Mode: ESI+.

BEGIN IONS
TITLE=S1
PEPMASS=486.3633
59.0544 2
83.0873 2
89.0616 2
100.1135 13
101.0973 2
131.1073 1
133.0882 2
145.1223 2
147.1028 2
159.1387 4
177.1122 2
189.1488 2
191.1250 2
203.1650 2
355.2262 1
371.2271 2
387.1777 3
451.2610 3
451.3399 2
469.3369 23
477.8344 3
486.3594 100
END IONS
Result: Neutral losses: NH3 to 469.3369. Fragments with one fitting formula: 159.1387 C9H19O2+, 147.1028 C7H15O3+, 131.1073 C7H15O2+. It comes off at 32 s.

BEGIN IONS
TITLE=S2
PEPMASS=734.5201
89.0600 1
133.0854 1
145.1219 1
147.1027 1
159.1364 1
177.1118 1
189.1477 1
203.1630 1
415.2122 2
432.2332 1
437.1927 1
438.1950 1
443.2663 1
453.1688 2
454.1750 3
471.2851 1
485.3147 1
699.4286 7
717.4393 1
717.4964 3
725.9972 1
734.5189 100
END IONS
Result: Neutral losses: NH3 to 717.4964. Fragments with one fitting formula: 147.1027 C7H15O3+, 89.0600 C4H9O2+. Often a marker: 89.0600 (polyethylene glycol unit); isomers are possible. It comes off at 36 s.

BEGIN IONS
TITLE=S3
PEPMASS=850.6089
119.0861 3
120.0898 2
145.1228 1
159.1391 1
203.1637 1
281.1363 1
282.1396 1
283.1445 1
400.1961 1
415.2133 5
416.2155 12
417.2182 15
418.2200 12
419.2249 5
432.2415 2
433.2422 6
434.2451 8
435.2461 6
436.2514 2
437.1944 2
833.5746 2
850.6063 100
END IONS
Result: Fragments with one fitting formula: 159.1391 C9H19O2+, 145.1228 C8H17O2+, 119.0861 C9H11+. It comes off at 39 s.

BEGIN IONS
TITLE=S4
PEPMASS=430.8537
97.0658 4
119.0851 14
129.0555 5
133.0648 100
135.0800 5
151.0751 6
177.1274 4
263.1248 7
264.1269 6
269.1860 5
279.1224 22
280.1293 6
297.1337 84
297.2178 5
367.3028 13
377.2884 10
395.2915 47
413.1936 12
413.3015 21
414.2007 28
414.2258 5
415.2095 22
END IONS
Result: Fragments with one fitting formula: 129.0555 C6H9O3+, 119.0851 C9H11+. It comes off at 40 s.

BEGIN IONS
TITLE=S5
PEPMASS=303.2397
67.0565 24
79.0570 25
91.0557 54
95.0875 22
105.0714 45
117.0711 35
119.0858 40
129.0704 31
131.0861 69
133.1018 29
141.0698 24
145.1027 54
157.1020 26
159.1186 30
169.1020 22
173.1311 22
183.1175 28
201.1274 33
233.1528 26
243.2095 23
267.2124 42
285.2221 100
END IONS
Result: Unassigned. It comes off at 42 s.

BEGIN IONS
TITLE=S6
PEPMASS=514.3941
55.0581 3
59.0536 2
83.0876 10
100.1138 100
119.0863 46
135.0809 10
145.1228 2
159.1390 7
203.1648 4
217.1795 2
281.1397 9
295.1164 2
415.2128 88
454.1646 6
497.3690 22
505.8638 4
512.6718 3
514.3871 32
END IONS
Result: Neutral losses: NH3 to 497.3690. Fragments with one fitting formula: 159.1390 C9H19O2+, 135.0809 C9H11O+, 119.0863 C9H11+. It comes off at 42 s.

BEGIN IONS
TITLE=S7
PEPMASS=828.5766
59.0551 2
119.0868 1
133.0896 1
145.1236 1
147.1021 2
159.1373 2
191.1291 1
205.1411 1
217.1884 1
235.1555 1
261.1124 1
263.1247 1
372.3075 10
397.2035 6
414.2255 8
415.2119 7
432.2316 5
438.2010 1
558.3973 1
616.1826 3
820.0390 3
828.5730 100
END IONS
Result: Fragments with one fitting formula: 147.1021 C7H15O3+, 145.1236 C8H17O2+. It comes off at 59 s.

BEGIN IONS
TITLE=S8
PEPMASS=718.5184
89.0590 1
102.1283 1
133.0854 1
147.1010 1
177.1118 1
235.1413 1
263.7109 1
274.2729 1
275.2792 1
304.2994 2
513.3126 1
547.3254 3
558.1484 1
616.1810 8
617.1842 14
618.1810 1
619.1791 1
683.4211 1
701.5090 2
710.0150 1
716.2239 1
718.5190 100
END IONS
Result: Fragments with one fitting formula: 102.1283 C6H16N+, 89.0590 C4H9O2+. It comes off at 72 s.

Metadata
Method: positive mode
Run type: pooled QC
Dataset: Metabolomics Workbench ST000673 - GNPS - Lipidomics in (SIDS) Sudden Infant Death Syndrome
Tags: Metabolomics Workbench, ST000673, MS analysis
Accession: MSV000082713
